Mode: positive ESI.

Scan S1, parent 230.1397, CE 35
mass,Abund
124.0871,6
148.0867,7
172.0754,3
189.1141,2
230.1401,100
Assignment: Tentative composition C12H16N5+. tR 21 s.
Peaks:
124.0871 C6H10N3+
148.0867 C8H10N3+
172.0754 C9H8N4+•
189.1141 C10H13N4+
230.1401 precursor

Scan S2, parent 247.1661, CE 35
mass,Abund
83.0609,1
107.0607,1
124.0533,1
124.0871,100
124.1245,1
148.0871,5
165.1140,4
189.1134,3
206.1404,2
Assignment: Tentative composition C12H19N6+. tR 11 s.
Peaks:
124.0871 C6H10N3+
148.0871 C8H10N3+
165.1140 C8H13N4+

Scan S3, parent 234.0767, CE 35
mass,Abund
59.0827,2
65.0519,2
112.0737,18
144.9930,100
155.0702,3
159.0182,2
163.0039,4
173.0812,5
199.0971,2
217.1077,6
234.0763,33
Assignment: Tentatively C[N+](C)(CCO)CCCS(=O)(=O)[O-] (C7H17NO4S, [M+Na]+). Class: Organic sulfonic acids and derivatives. tR 28 s.
Peaks:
112.0737 C4H11NNaO+
144.9930 C3H6NaO3S+
234.0763 precursor
Possible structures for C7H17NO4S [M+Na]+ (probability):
C[N+](C)(CCO)CCCS(=O)(=O)[O-] (59%)
not listed (41%)

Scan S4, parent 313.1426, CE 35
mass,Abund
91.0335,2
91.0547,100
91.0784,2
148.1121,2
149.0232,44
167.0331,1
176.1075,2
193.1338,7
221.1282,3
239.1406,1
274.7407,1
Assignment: Likely Benzyl butyl phthalate, CCCCOC(=O)c1ccccc1C(=O)OCc1ccccc1 or a close isomer (C19H20O4, [M+H]+). Class: Benzene and substituted derivatives. tR 14 s.
Peaks:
91.0547 C7H7+
149.0232 C8H5O3+
Possible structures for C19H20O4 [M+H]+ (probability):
Benzyl butyl phthalate, CCCCOC(=O)c1ccccc1C(=O)OCc1ccccc1 (86%)
not listed (14%)

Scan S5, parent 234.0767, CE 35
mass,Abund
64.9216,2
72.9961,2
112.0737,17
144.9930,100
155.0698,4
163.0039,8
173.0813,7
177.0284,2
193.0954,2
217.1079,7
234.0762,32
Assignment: Tentatively C[N+](C)(CCO)CCCS(=O)(=O)[O-] (C7H17NO4S, [M+Na]+). Class: Organic sulfonic acids and derivatives. tR 5 s.
Peaks:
112.0737 C4H11NNaO+
144.9930 C3H6NaO3S+
163.0039 C3H8NaO4S+
234.0762 precursor
Possible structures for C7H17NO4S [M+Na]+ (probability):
C[N+](C)(CCO)CCCS(=O)(=O)[O-] (58%)
not listed (42%)

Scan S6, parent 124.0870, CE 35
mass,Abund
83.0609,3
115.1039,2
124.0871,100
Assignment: Ion formula C6H10N3+; adduct and structure open. This scan alone may not settle the call. tR 18 s.
Peaks:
83.0609 C4H7N2+
124.0871 precursor

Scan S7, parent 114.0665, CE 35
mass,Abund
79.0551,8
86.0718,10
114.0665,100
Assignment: C4H8N3O+; most likely C4H7N3O as [M+H]+. No structure assigned. tR 2 s.
Peaks:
86.0718 C3H8N3+
114.0665 precursor
Possible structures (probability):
Creatinine, CN1CC(=O)NC1=N as [M+H]+ (42%)
Creatine, CN(CC(=O)O)C(=N)N as [M+H-H2O]+ (6%)
not listed (52%)

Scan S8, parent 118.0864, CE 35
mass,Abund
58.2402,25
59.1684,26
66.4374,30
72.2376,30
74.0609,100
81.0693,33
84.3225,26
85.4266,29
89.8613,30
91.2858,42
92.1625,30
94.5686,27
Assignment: Ion formula C5H12NO2+; adduct and structure open. Much of the strong signal is not assigned to this ion. tR 32 s.

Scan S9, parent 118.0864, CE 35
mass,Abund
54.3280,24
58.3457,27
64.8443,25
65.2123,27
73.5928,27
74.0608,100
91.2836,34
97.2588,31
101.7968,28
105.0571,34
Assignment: Ion formula C5H12NO2+; adduct and structure open. This scan alone may not settle the call. Much of the strong signal is not assigned to this ion. tR 8 s.

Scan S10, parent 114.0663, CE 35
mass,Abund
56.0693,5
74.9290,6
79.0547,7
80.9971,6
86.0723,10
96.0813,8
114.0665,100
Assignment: Tentative composition C4H8N3O+. tR 25 s.

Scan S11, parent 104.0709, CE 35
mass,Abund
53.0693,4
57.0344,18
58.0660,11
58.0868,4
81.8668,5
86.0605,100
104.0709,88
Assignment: [M+H]+ of C4H9NO2; a weak lead is 3-aminoisobutanoic acid, CC(CN)C(=O)O or something close to it. tR 8 s.
Peaks:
57.0344 C3H5O+
58.0660 C3H8N+
86.0605 C4H8NO+
104.0709 precursor
Possible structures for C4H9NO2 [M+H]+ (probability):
3-aminoisobutanoic acid, CC(CN)C(=O)O (40%)
not listed (60%)

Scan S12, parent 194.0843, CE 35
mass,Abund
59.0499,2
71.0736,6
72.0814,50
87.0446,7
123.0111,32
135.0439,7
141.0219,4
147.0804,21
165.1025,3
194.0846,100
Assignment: Tentative composition C7H16NO3S+. tR 12 s.
Peaks:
72.0814 C4H10N+
87.0446 C4H7O2+
123.0111 C3H7O3S+
194.0846 precursor

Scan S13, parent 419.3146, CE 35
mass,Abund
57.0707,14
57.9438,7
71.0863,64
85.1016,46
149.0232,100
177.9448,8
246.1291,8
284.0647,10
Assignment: C26H43O4+; most likely C26H42O4 as [M+H]+. No structure assigned. Class: Benzene and substituted derivatives. tR 25 s.
Peaks:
57.0707 C4H9+
71.0863 C5H11+
85.1016 C6H13+
149.0232 C8H5O3+
Possible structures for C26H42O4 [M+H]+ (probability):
Diisononyl phthalate, CC(C)CCCCCCOC(=O)c1ccccc1C(=O)OCCCCCCC(C)C (30%)
Bis(3,5,5-trimethylhexyl) phthalate, CC(CCOC(=O)c1ccccc1C(=O)OCCC(C)CC(C)(C)C)CC(C)(C)C (5%)
bis(2,4-dimethylheptyl) benzene-1,2-dicarboxylate, CCCC(C)CC(C)COC(=O)c1ccccc1C(=O)OCC(C)CC(C)CCC (3%)
not listed (62%)

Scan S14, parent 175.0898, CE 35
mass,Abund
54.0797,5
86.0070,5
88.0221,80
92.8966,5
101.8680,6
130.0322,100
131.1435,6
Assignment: Tentatively N,N-dimethylmorpholine-4-carbothioamide, CN(C)C(=S)N1CCOCC1 (C7H14N2OS, [M+H]+). tR 22 s.
Peaks:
86.0070 C3H4NS+
88.0221 C3H6NS+
130.0322 C5H8NOS+
Possible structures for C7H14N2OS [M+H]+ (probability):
N,N-dimethylmorpholine-4-carbothioamide, CN(C)C(=S)N1CCOCC1 (58%)
not listed (42%)

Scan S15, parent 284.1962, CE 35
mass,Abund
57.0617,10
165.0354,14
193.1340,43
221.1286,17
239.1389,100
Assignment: Tentative composition C14H26N3O3+. This scan alone may not settle the call. tR 15 s.
Peaks:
193.1340 C11H17N2O+
221.1286 C12H17N2O2+
239.1389 C12H19N2O3+

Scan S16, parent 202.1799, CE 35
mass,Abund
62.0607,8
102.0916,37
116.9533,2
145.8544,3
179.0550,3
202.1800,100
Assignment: Likely 4-Hydroxy-1-(2-hydroxyethyl)-2,2,6,6-tetramethylpiperidine, CC1(C)CC(O)CC(C)(C)N1CCO (C11H23NO2, [M+H]+). tR 19 s.
Peaks:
62.0607 C2H8NO+
102.0916 C5H12NO+
202.1800 precursor
Possible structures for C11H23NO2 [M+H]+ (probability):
4-Hydroxy-1-(2-hydroxyethyl)-2,2,6,6-tetramethylpiperidine, CC1(C)CC(O)CC(C)(C)N1CCO (77%)
not listed (23%)

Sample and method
Species: Mus musculus
Acquired on: Thermo Q Exactive Orbitrap
Time: embryonic day 10
Genotype: wild type dam
Treatment: 13C-glucose infusion of dam for 3 hours
Health: normal pregnancy (euglycemic)
Material: fetal brain
Study: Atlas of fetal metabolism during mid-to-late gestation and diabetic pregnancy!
